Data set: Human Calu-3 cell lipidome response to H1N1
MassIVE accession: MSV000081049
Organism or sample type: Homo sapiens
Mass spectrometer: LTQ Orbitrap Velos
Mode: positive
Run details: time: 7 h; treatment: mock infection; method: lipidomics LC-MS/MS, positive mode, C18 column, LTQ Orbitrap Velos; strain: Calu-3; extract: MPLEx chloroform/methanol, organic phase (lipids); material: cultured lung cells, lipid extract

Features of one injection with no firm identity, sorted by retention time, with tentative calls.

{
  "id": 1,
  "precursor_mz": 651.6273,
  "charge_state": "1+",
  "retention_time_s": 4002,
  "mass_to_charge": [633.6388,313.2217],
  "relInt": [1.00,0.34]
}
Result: The ion is C42H83O4+. This scan alone may not settle the call. Some main peaks are unassigned, so the spectrum may be mixed.

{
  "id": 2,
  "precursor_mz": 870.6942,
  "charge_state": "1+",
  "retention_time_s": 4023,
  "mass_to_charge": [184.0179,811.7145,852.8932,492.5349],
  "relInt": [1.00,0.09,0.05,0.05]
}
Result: Ion formula probably C50H97NO8P+. This scan alone may not settle the call. Some main peaks are unassigned, so the spectrum may be mixed.

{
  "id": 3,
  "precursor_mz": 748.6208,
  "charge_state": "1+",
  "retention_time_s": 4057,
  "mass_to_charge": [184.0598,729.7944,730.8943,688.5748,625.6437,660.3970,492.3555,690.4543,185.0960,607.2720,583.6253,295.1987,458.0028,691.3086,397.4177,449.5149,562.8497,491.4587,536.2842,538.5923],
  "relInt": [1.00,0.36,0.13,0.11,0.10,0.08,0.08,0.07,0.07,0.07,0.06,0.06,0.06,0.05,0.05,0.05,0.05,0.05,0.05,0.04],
  "annotation": ["C8H10NO4+","","","","","","","","C13H13O+","","","","","","","","","C29H64O3P+","","C36H76NO+"]
}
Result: Ion formula probably C42H87NO7P+.

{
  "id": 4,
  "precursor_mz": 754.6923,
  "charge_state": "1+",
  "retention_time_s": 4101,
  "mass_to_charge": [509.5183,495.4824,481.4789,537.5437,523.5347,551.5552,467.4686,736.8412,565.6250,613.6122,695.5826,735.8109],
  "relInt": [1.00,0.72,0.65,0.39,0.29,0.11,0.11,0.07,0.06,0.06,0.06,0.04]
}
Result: Ion formula probably C46H92NO6+.

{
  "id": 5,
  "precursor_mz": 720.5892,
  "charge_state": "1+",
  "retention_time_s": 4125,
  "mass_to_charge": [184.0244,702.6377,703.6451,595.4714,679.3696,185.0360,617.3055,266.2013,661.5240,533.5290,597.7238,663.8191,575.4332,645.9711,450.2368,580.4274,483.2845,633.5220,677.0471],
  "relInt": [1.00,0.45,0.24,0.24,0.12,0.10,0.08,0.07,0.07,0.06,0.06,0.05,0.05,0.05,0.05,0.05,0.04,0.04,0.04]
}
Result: Ion formula probably C40H83NO7P+.

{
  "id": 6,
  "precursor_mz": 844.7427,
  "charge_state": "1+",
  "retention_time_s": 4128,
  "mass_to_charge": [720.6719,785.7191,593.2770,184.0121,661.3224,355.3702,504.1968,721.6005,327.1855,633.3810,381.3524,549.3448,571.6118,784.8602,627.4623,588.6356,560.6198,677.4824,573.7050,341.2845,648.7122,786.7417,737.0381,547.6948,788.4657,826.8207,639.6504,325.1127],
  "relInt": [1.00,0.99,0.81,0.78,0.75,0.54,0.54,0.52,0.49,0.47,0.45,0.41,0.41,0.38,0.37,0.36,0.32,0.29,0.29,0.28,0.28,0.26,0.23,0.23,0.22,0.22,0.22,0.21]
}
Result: Ion formula probably C53H98NO6+. This scan alone may not settle the call.

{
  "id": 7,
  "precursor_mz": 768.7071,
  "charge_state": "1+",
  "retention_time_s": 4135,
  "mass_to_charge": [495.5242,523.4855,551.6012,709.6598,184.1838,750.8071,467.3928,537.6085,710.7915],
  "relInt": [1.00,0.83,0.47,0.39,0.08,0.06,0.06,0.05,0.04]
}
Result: The ion is C47H94NO6+.

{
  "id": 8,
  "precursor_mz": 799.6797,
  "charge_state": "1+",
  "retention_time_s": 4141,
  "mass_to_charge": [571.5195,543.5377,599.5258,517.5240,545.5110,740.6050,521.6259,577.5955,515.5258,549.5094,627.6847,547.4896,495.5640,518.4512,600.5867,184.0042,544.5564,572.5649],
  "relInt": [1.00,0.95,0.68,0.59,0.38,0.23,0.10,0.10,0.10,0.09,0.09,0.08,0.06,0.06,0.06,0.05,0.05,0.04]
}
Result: Ion formula probably C49H92NaO6+. This scan alone may not settle the call.

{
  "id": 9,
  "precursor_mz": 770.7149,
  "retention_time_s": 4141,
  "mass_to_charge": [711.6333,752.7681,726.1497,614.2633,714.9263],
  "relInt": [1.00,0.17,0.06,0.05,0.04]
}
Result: Ion formula probably C47H94NO6+. What was isolated is the M+2 isotope of that ion.

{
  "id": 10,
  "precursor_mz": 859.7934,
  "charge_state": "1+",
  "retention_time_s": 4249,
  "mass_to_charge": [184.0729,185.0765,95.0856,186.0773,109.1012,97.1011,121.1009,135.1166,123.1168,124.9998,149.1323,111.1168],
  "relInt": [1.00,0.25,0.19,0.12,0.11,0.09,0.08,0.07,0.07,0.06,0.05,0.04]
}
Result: Small ions: 135.1166 C10H15+, 123.1168 C9H15+, 121.1009 C9H13+, 109.1012 C8H13+, 97.1011 C7H13+, 95.0856 C7H11+.

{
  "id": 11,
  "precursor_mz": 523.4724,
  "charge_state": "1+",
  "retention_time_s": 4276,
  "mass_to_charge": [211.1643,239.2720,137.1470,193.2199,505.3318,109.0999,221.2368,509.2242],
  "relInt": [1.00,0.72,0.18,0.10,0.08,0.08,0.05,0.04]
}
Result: The ion is C33H63O4+. This scan alone may not settle the call.

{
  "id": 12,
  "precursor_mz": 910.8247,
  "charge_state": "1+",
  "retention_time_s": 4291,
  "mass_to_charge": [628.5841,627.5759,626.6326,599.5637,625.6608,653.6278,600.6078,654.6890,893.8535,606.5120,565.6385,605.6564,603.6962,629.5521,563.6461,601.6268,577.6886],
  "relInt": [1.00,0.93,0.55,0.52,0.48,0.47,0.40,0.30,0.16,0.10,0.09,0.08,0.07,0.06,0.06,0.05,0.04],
  "annotation": ["C38H78NO5+","","C44H82O+•","","","","C41H78NO+","C46H88N+","","C37H68NO5+","","C42H85O+","","C41H73O4+","C40H83+","C42H81O+",""]
}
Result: Ion formula probably C59H108NO5+. This scan alone may not settle the call.

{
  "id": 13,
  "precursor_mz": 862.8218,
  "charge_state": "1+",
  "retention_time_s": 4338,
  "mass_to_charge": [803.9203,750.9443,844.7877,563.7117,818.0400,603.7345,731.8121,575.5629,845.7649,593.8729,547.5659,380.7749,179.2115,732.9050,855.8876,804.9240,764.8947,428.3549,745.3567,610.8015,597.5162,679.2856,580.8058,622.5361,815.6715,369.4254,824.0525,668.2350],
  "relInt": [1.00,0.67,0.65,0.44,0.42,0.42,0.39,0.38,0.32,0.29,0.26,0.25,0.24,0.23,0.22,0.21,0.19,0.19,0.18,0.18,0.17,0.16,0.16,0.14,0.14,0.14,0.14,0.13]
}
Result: Ion formula probably C55H108NO5+. This ion alone may not settle the call.

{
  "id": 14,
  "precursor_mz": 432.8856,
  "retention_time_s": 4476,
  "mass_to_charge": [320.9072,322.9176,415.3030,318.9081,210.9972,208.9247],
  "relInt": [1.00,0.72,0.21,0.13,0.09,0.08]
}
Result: Likely inorganic or metal-containing ion. This scan alone may not settle the call.

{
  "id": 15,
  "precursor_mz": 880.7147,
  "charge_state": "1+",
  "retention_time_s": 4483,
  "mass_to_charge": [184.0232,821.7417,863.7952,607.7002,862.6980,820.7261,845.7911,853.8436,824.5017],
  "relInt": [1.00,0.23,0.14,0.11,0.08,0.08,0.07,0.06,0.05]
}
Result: Ion formula probably C52H99NO7P+.

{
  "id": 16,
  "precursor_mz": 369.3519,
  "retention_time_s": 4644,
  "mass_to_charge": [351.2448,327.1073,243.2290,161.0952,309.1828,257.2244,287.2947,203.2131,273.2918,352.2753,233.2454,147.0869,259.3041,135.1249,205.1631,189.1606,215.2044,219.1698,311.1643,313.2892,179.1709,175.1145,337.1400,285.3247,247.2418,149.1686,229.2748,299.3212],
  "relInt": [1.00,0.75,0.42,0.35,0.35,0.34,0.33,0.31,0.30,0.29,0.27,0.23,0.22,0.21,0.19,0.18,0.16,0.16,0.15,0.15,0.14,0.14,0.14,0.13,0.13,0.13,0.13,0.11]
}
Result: The ion is C27H45+. This scan alone may not settle the call. Some main peaks are unassigned, so the spectrum may be mixed.

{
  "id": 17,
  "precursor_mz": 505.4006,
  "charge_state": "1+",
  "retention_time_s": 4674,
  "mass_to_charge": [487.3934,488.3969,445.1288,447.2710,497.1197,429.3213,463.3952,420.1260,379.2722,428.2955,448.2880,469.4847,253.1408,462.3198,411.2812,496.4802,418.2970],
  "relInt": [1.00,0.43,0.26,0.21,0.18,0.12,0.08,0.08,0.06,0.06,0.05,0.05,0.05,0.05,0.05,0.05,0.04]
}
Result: Tentative formulas, best first: C33H54NaO2+ 0.16.

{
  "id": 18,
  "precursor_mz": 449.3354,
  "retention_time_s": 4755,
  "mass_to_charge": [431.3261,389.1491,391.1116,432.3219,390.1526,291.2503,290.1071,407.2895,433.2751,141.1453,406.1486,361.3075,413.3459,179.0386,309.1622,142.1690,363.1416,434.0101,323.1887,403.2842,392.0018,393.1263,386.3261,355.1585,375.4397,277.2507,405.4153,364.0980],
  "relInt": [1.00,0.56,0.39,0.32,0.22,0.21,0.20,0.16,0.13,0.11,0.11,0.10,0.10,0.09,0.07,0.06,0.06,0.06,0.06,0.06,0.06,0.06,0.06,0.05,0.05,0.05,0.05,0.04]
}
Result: Losses from the precursor: H2O to 431.3261, C3H6 to 407.2895.

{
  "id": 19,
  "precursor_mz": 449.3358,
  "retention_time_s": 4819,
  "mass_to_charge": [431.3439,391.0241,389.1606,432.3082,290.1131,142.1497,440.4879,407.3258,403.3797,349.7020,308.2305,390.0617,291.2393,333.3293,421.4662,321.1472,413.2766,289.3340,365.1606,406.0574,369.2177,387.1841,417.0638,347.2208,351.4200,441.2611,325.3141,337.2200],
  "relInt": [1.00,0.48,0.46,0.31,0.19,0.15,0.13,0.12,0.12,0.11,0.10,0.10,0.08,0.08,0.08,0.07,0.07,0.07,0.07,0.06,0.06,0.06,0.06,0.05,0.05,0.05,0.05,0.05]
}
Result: Losses from the precursor: NH3 to 432.3082, C2H2O to 407.3258.
